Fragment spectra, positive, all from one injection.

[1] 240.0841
#1 73.0290; 275 <C3H5O2+>
#2 84.9601; 119
#3 89.0601; 124 <C4H9O2+>
#4 103.0391; 122 <C4H7O3+>
#5 108.0787; 199 <C5H11NNa+>
#6 120.0446; 175 <C7H6NO+>
#7 127.0002; 999 <C3H4NaO4+>
#8 163.0725; 556 <C8H12NaO2+ (CH3NO3 lost)>
#9 177.0884; 145
#10 240.0837; 909 <precursor>
What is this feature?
Likely formula C9H15NO5 ([M+Na]+, ion C9H15NNaO5+). Likely class: Carboxylic acids and derivatives. A better scan would help confirm this. RT 2.5 min.
Candidates for C9H15NO5 [M+Na]+, with the chance of each: CC(C)CC(NC(=O)C(=O)CO)C(=O)O (in silico): 0.06; CCC(C)C(NC(=O)C(=O)CO)C(=O)O (in silico): 0.04; something else: 0.90

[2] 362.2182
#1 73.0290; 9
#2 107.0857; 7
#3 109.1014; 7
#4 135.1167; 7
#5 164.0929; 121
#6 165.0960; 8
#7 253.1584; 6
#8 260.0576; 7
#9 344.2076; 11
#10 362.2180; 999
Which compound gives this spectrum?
Low-mass fragments fit 135.1167 C10H15+, 109.1014 C8H13+, 107.0857 C8H11+, 73.0290 C3H5O2+. RT 2.6 min.

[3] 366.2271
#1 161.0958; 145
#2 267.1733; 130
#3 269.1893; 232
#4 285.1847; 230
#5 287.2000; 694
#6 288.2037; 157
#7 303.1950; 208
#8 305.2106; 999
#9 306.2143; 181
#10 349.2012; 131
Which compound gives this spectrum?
Likely formula C20H28O5 ([M+NH4]+, ion C20H32NO5+). RT 2.6 min.

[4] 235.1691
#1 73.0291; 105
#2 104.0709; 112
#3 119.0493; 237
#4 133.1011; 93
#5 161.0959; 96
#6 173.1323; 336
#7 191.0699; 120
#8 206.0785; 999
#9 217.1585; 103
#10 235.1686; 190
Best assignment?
Ion formula C15H23O2+; adduct and structure open. RT 2.8 min.

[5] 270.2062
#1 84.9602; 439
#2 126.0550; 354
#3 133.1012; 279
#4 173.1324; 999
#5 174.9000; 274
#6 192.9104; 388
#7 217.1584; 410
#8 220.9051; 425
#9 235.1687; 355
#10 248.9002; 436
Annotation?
Ion formula C15H28NO3+; adduct and structure open. RT 2.8 min.

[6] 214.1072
#1 57.0707; 105 <C4H9+>
#2 102.0917; 81 <C5H12NO+>
#3 105.0336; 122 <C7H5O+>
#4 130.0498; 166 <C5H8NO3+ (C5H8O lost)>
#5 138.0547; 118 <C7H8NO2+ (C3H8O2 lost)>
#6 154.0861; 800 <C8H12NO2+ (C2H4O2 lost)>
#7 172.0966; 375 <C8H14NO3+ (C2H2O lost)>
#8 184.0968; 119 <C9H14NO3+ (CH2O lost)>
#9 187.0750; 173
#10 199.0751; 999
Which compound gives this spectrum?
Ion formula probably C10H16NO4+. RT 2.8 min.
Candidates, with the chance of each: 1-(3-methylbutanoyl)-5-oxopyrrolidine-2-carboxylic acid, CC(C)CC(=O)N1C(=O)CCC1C(=O)O as [M+H]+: 0.08; CC(C)CC(=O)NC(CCC(=O)O)C(=O)O as [M+H-H2O]+: 0.04; 5-oxo-1-pentanoylpyrrolidine-2-carboxylic acid, CCCCC(=O)N1C(=O)CCC1C(=O)O as [M+H]+: 0.03; something else: 0.85

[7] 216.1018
#1 56.0503; 30 <C3H6N+>
#2 105.0337; 122 <C7H5O+>
#3 110.0602; 30 <C6H8NO+>
#4 138.0548; 115 <C7H8NO2+ (C6H6 lost)>
#5 154.0860; 31
#6 172.0965; 34
#7 187.0749; 79 <C12H11O2+ (CH3N lost)>
#8 199.0751; 435 <C13H11O2+ (NH3 lost)>
#9 200.0785; 58
#10 216.1017; 999 <precursor>
Identity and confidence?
Likely formula C13H13NO2 ([M+H]+, ion C13H14NO2+). RT 2.8 min.

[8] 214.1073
#1 56.0503; 69 <C3H6N+>
#2 105.0337; 999 <C7H5O+>
#3 110.0602; 249 <C6H8NO+>
#4 138.0548; 805 <C7H8NO2+ (C3H8O2 lost)>
#5 154.0860; 263 <C8H12NO2+ (C2H4O2 lost)>
#6 170.1177; 69 <C9H16NO2+ (CO2 lost)>
#7 172.0966; 374 <C8H14NO3+ (C2H2O lost)>
#8 187.0750; 218
#9 198.0910; 193
#10 199.0751; 944
What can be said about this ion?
Ion formula probably C10H16NO4+. RT 2.9 min.
Candidates, with the chance of each: 1-(3-methylbutanoyl)-5-oxopyrrolidine-2-carboxylic acid, CC(C)CC(=O)N1C(=O)CCC1C(=O)O as [M+H]+: 0.08; CC(C)CC(=O)NC(CCC(=O)O)C(=O)O as [M+H-H2O]+: 0.04; 5-oxo-1-pentanoylpyrrolidine-2-carboxylic acid, CCCCC(=O)N1C(=O)CCC1C(=O)O as [M+H]+: 0.03; something else: 0.85

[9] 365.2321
#1 73.0290; 653 <C3H5O2+>
#2 81.0704; 524 <C6H9+>
#3 109.1013; 820 <C8H13+>
#4 119.0857; 478 <C9H11+>
#5 123.0441; 806 <C7H7O2+>
#6 141.0545; 577 <C7H9O3+>
#7 221.1169; 588 <C13H17O3+>
#8 283.1687; 999
#9 329.2097; 938
#10 347.2216; 402 <C21H31O4+ (H2O lost)>
Identity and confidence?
Likely formula C21H32O5 ([M+H]+, ion C21H33O5+). RT 2.9 min.

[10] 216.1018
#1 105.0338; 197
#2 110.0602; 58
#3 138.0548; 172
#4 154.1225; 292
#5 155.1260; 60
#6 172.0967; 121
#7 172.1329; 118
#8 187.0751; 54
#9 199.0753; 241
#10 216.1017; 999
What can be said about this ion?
Ion formula probably C13H14NO2+. RT 2.9 min.

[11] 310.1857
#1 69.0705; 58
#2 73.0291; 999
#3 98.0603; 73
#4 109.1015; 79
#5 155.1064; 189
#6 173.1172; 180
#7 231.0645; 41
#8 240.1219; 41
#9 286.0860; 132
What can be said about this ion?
Low-mass fragments fit 173.1172 C9H17O3+, 109.1015 C8H13+, 98.0603 C5H8NO+, 69.0705 C5H9+. RT 3.1 min.

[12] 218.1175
#1 69.0706; 14 <C5H9+>
#2 100.0761; 21 <C5H10NO+>
#3 104.0345; 12
#4 112.0759; 28 <C6H10NO+>
#5 119.0492; 13 <C8H7O+ (C5H9NO lost)>
#6 140.0704; 132 <C7H10NO2+ (C6H6 lost)>
#7 158.0811; 13
#8 200.1067; 71 <C13H14NO+ (H2O lost)>
#9 201.0907; 19 <C13H13O2+ (NH3 lost)>
#10 218.1172; 999 <precursor>
What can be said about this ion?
Likely formula C13H15NO2 ([M+H]+, ion C13H16NO2+). RT 3.1 min.

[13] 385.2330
#1 137.0959; 108 <C9H13O+>
#2 154.1225; 999 <C9H16NO+>
#3 155.1259; 84
#4 172.0966; 533 <C8H14NO3+>
#5 172.1329; 532 <C9H18NO2+>
#6 173.1354; 63
#7 196.1330; 523 <C11H18NO2+>
#8 197.1359; 57
#9 245.1516; 74
#10 247.1664; 383 <C11H23N2O4+>
What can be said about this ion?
Ion formula probably C19H33N2O6+. RT 3.1 min.

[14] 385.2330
#1 73.0291; 69 <C3H5O2+>
#2 137.0961; 121 <C9H13O+>
#3 154.1225; 999 <C9H16NO+>
#4 155.1067; 62 <C9H15O2+>
#5 155.1261; 80
#6 172.0967; 472 <C8H14NO3+>
#7 172.1330; 568 <C9H18NO2+>
#8 196.1330; 535 <C11H18NO2+>
#9 197.1363; 61
#10 247.1667; 199 <C11H23N2O4+>
Best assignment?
Ion formula probably C19H33N2O6+. RT 3.2 min.

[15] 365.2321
#1 81.0705; 326 <C6H9+>
#2 99.0808; 241 <C6H11O+>
#3 109.1015; 271 <C8H13+>
#4 123.0442; 467 <C7H7O2+>
#5 141.0543; 248 <C7H9O3+>
#6 207.1742; 236 <C14H23O+>
#7 215.1275; 999 <C11H19O4+>
#8 311.2000; 231
#9 329.2107; 480
#10 347.2212; 260
Which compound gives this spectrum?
Likely formula C21H32O5 ([M+H]+, ion C21H33O5+). RT 3.2 min.

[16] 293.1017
#1 73.0291; 451 <C3H5O2+>
#2 193.0470; 44
#3 213.0908; 57 <C14H13O2+ (CH4O4 lost)>
#4 229.0854; 188
#5 239.0699; 109 <C15H11O3+ (3 H2O lost)>
#6 257.0804; 999 <C15H13O4+ (2 H2O lost)>
#7 258.0838; 132
#8 275.0912; 77 <C15H15O5+ (H2O lost)>
What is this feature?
[M+H]+ of C15H16O6, probably Altenuene, COc1cc(O)c2c(c1)C1=CC(O)C(O)CC1(C)OC2=O. RT 3.3 min.
Candidates for C15H16O6 [M+H]+, with the chance of each: Altenuene, COc1cc(O)c2c(c1)C1=CC(O)C(O)CC1(C)OC2=O: 0.87; something else: 0.13

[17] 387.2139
#1 73.0292; 22 <C3H5O2+>
#2 154.1224; 35
#3 163.0363; 64 <C7H8NaO3+>
#4 172.0966; 21
#5 229.1561; 81 <C14H22NaO+>
#6 247.1666; 219 <C14H24NaO2+>
#7 248.1698; 26
#8 369.2035; 140 <C21H30NaO4+ (H2O lost)>
#9 370.2061; 29
#10 387.2137; 999 <precursor>
What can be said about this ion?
Likely formula C21H32O5 ([M+Na]+, ion C21H32NaO5+). RT 3.3 min.
Candidates for C21H32O5 [M+Na]+, with the chance of each: BCA 2, CC(=CCCC(C)C1=CCC(C)(O)C1CC1=C(O)C(O)CCC1=O)CO: 0.08; Talarolutin B, CC1CC(=O)C2=C(O1)OC1(C)CCC3C(C)(C)C(O)CC(O)C3(C)C1C2: 0.07; Tricycloalternarene 6a, CC(CCC(O)C(C)(C)O)C1=CCC2(C)OC3=C(CC12)C(=O)CCC3O: 0.04; something else: 0.81

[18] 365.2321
#1 81.0704; 646 <C6H9+>
#2 95.0860; 400 <C7H11+>
#3 109.1014; 587 <C8H13+>
#4 123.0441; 999 <C7H7O2+>
#5 137.1322; 495 <C10H17+>
#6 147.0803; 385 <C10H11O+>
#7 207.1739; 396 <C14H23O+>
#8 311.2000; 487
#9 329.2106; 901
#10 347.2212; 400
Identity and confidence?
Likely formula C21H32O5 ([M+H]+, ion C21H33O5+). RT 3.3 min.

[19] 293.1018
#1 69.0342; 59 <C4H5O+>
#2 73.0291; 310 <C3H5O2+>
#3 229.0857; 249 <C14H13O3+ (CH2O2 + H2O lost)>
#4 231.1016; 70 <C14H15O3+ (CH2O3 lost)>
#5 239.0696; 57
#6 257.0804; 999 <C15H13O4+ (2 H2O lost)>
#7 258.0841; 153
#8 270.0418; 65
#9 275.0910; 146
#10 288.0526; 73
Best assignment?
[M+H]+ of C15H16O6, probably Altenuene, COc1cc(O)c2c(c1)C1=CC(O)C(O)CC1(C)OC2=O. RT 3.3 min.
Candidates for C15H16O6 [M+H]+, with the chance of each: Altenuene, COc1cc(O)c2c(c1)C1=CC(O)C(O)CC1(C)OC2=O: 0.86; something else: 0.14

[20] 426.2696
#1 73.0291; 122 <C3H5O2+>
#2 89.0602; 58 <C4H9O2+>
#3 215.1276; 999 <C11H19O4+>
#4 216.1309; 125
#5 259.1537; 94
#6 303.1797; 73
What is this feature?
Likely formula C19H36O9 ([M+NH4]+, ion C19H40NO9+). RT 3.4 min.
Candidates for C19H36O9 [M+NH4]+, with the chance of each: O=C(O)CCCCCCCC(=O)OCCOCCOCCOCCOCCO (in silico): 0.16; something else: 0.84

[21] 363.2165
#1 109.1014; 999 <C8H13+>
#2 123.0442; 684 <C7H7O2+>
#3 135.0804; 401 <C9H11O+>
#4 141.0544; 421 <C7H9O3+>
#5 145.1011; 563 <C11H13+>
#6 187.1479; 581 <C14H19+>
#7 205.1583; 489 <C14H21O+>
#8 327.1948; 708
#9 345.2056; 517
#10 363.2155; 439 <precursor>
Which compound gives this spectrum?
Likely formula C21H30O5 ([M+H]+, ion C21H31O5+). RT 3.4 min.

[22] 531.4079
#1 57.0707; 237 <C4H9+>
#2 69.0706; 54 <C5H9+>
#3 71.0862; 242 <C5H11+>
#4 73.0291; 248 <C3H5O2+>
#5 85.1017; 167 <C6H13+>
#6 97.1015; 60 <C7H13+>
#7 105.0008; 999 <C3H5O2S+>
#8 123.0111; 61 <C3H7O3S+>
Identity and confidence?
[M+H]+ of C30H58O5S; probably CCCCCCCCCCCCOC(=O)CCSCCC(=O)OCCCCCCC(O)CCCCC or a near isomer. Likely class: Carboxylic acids and derivatives. RT 3.4 min.
Candidates for C30H58O5S [M+H]+, with the chance of each: Didodecyl 3,3'-sulphinylbispropionate, CCCCCCCCCCCCOC(=O)CC[S+]([O-])CCC(=O)OCCCCCCCCCCCC: 0.30; CCCCCCCCCCCCOC(=O)CCSCCC(=O)OCCCCCCC(O)CCCCC: 0.05; CCCCCCCCCCCCOC(=O)CCSCC(O)C(=O)OCCCCCCCCCCCC: 0.04; CC(C)CCCCCCCCCOC(=O)CC[S+]([O-])CCC(=O)OCCCCCCCCCC(C)C (in silico): 0.03; CCCCCCCCCCCCOC(=O)CCSCCC(=O)OCCCCCCCCCCCCO (in silico): 0.03; something else: 0.55

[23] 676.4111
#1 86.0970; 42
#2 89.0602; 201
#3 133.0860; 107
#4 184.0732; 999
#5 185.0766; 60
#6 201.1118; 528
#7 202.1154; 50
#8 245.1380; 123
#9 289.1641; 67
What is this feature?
Low-mass fragments fit 133.0860 C6H13O3+, 89.0602 C4H9O2+. Commonly read as 89.0602 (polyethylene glycol unit), though other structures fit. RT 3.4 min.

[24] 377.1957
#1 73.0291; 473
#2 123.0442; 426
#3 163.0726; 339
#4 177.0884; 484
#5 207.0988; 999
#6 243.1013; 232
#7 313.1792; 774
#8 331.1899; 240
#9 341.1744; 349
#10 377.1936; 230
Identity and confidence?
Likely formula C21H28O6 ([M+H]+, ion C21H29O6+). RT 3.4 min.

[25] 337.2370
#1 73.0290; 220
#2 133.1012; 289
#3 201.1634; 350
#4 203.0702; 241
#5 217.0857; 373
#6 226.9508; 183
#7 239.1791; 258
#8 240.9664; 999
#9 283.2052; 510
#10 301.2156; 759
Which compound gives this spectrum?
Ion formula C20H33O4+; adduct and structure open. RT 3.4 min.

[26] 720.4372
#1 87.0446; 53 <C4H7O2+>
#2 89.0602; 439 <C4H9O2+>
#3 133.0858; 212 <C6H13O3+>
#4 183.1014; 53 <C10H15O3+>
#5 184.0738; 45
#6 201.1118; 999 <C10H17O4+>
#7 202.1152; 90
#8 227.1274; 50 <C12H19O4+>
#9 245.1381; 231 <C12H21O5+>
#10 289.1640; 139
Best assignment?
Likely formula C32H62O16 ([M+NH4]+, ion C32H66NO16+). RT 3.4 min.
Candidates for C32H62O16 [M+NH4]+, with the chance of each: O=C(CCCCCCC(=O)OCCOCCOCCOCCOCCOCCO)OCCOCCOCCOCCOCCOCCO (in silico): 0.08; O=C(O)CCCCCCC(=O)OCCOCCOCCOCCOCCOCCOCCOCCOCCOCCOCCOCCO (in silico): 0.08; something else: 0.84

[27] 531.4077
#1 57.0707; 251 <C4H9+>
#2 69.0706; 53 <C5H9+>
#3 71.0862; 261 <C5H11+>
#4 73.0290; 239 <C3H5O2+>
#5 85.1017; 177 <C6H13+>
#6 97.1015; 57 <C7H13+>
#7 105.0007; 999 <C3H5O2S+>
#8 123.0110; 56 <C3H7O3S+>
What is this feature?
[M+H]+ of C30H58O5S; probably CCCCCCCCCCCCOC(=O)CCSCCC(=O)OCCCCCCC(O)CCCCC or a near isomer. Likely class: Carboxylic acids and derivatives. RT 3.5 min.
Candidates for C30H58O5S [M+H]+, with the chance of each: Didodecyl 3,3'-sulphinylbispropionate, CCCCCCCCCCCCOC(=O)CC[S+]([O-])CCC(=O)OCCCCCCCCCCCC: 0.30; CCCCCCCCCCCCOC(=O)CCSCCC(=O)OCCCCCCC(O)CCCCC: 0.05; CCCCCCCCCCCCOC(=O)CCSCC(O)C(=O)OCCCCCCCCCCCC: 0.04; CC(C)CCCCCCCCCOC(=O)CC[S+]([O-])CCC(=O)OCCCCCCCCCC(C)C (in silico): 0.03; CCCCCCCCCCCCOC(=O)CCSCCC(=O)OCCCCCCCCCCCCO (in silico): 0.03; something else: 0.55

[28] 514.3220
#1 89.0602; 127 <C4H9O2+>
#2 133.0858; 76 <C6H13O3+>
#3 215.1275; 999 <C11H19O4+>
#4 216.1310; 110
#5 259.1537; 155 <C13H23O5+>
#6 303.1800; 92
Best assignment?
Likely formula C23H44O11 ([M+NH4]+, ion C23H48NO11+). RT 3.5 min.
Candidates for C23H44O11 [M+NH4]+, with the chance of each: O=C(O)CCCCCCCC(=O)OCCOCCOCCOCCOCCOCCOCCO (in silico): 0.15; O=C(CCCCCCCC(=O)OCCOCCOCCOCCO)OCCOCCOCCO (in silico): 0.07; something else: 0.78

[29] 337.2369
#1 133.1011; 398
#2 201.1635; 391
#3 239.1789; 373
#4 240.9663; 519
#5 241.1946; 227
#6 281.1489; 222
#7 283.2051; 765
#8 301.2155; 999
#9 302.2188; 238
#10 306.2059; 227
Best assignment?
Likely formula C20H32O4 ([M+H]+, ion C20H33O4+). RT 3.5 min.

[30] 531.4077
#1 57.0707; 243 <C4H9+>
#2 69.0706; 62 <C5H9+>
#3 71.0862; 272 <C5H11+>
#4 73.0291; 235 <C3H5O2+>
#5 85.1017; 169 <C6H13+>
#6 97.1016; 65 <C7H13+>
#7 105.0008; 999 <C3H5O2S+>
#8 111.1170; 43 <C8H15+>
#9 123.0111; 67 <C3H7O3S+>
Which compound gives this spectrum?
[M+H]+ of C30H58O5S; probably CCCCCCCCCCCCOC(=O)CCSCCC(=O)OCCCCCCC(O)CCCCC or a near isomer. Likely class: Carboxylic acids and derivatives. RT 3.5 min.
Candidates for C30H58O5S [M+H]+, with the chance of each: Didodecyl 3,3'-sulphinylbispropionate, CCCCCCCCCCCCOC(=O)CC[S+]([O-])CCC(=O)OCCCCCCCCCCCC: 0.30; CCCCCCCCCCCCOC(=O)CCSCCC(=O)OCCCCCCC(O)CCCCC: 0.05; CCCCCCCCCCCCOC(=O)CCSCC(O)C(=O)OCCCCCCCCCCCC: 0.04; CC(C)CCCCCCCCCOC(=O)CC[S+]([O-])CCC(=O)OCCCCCCCCCC(C)C (in silico): 0.03; CCCCCCCCCCCCOC(=O)CCSCCC(=O)OCCCCCCCCCCCCO (in silico): 0.03; something else: 0.55

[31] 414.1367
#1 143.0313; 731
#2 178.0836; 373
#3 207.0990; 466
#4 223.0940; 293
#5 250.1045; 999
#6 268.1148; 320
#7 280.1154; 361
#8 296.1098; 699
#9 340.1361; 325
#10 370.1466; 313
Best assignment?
Neutral losses: C2H2O3 to 340.1361. RT 3.6 min.

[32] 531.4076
#1 57.0707; 258 <C4H9+>
#2 69.0705; 58 <C5H9+>
#3 71.0862; 253 <C5H11+>
#4 73.0290; 245 <C3H5O2+>
#5 83.0860; 42 <C6H11+>
#6 85.1017; 179 <C6H13+>
#7 97.1015; 64 <C7H13+>
#8 105.0007; 999 <C3H5O2S+>
#9 111.1170; 54 <C8H15+>
#10 123.0111; 65 <C3H7O3S+>
Which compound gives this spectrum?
[M+H]+ of C30H58O5S; probably CCCCCCCCCCCCOC(=O)CCSCCC(=O)OCCCCCCC(O)CCCCC or a near isomer. Likely class: Carboxylic acids and derivatives. RT 3.6 min.
Candidates for C30H58O5S [M+H]+, with the chance of each: Didodecyl 3,3'-sulphinylbispropionate, CCCCCCCCCCCCOC(=O)CC[S+]([O-])CCC(=O)OCCCCCCCCCCCC: 0.30; CCCCCCCCCCCCOC(=O)CCSCCC(=O)OCCCCCCC(O)CCCCC: 0.05; CCCCCCCCCCCCOC(=O)CCSCC(O)C(=O)OCCCCCCCCCCCC: 0.04; CC(C)CCCCCCCCCOC(=O)CC[S+]([O-])CCC(=O)OCCCCCCCCCC(C)C (in silico): 0.03; CCCCCCCCCCCCOC(=O)CCSCCC(=O)OCCCCCCCCCCCCO (in silico): 0.03; something else: 0.55

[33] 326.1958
#1 57.0707; 135 <C4H9+>
#2 85.0653; 213 <C5H9O+>
#3 153.0911; 118 <C9H13O2+>
#4 154.0497; 110 <C7H8NO3+>
#5 198.1122; 898 <C10H16NO3+>
#6 199.1158; 107
#7 224.1277; 759 <C12H18NO3+>
#8 226.1069; 431 <C11H16NO4+>
#9 280.1908; 102 <C16H26NO3+ (CH2O2 lost)>
#10 326.1958; 999 <precursor>
Which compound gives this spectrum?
Likely formula C17H27NO5 ([M+H]+, ion C17H28NO5+). RT 3.6 min.

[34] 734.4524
#1 87.0444; 42 <C4H7O2+>
#2 89.0602; 429 <C4H9O2+>
#3 133.0859; 179 <C6H13O3+>
#4 184.0731; 116 <C9H12O4+•>
#5 215.1274; 999 <C11H19O4+>
#6 216.1310; 98
#7 241.1432; 45 <C13H21O4+>
#8 259.1535; 204
#9 303.1798; 109
Best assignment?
Likely formula C33H64O16 ([M+NH4]+, ion C33H68NO16+). RT 3.7 min.

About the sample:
Listed for the study as a whole: Alternaria sp. CIGOM4, Penicillium echinulatum CONTIG4, Biatriospora sp. CIGOM2, Penicillium sp. CIGOM10
Instrument: Q Exactive Plus
Material: fungal solid rice culture extract
Extract: methanol-chloroform 1:1, defatted with hexane
Study: SELECTED DEEP SEA SEDIMENT FUNGI CIGOM 20211012
Tags: marine fungi, deep-sea sediments, metabolomics
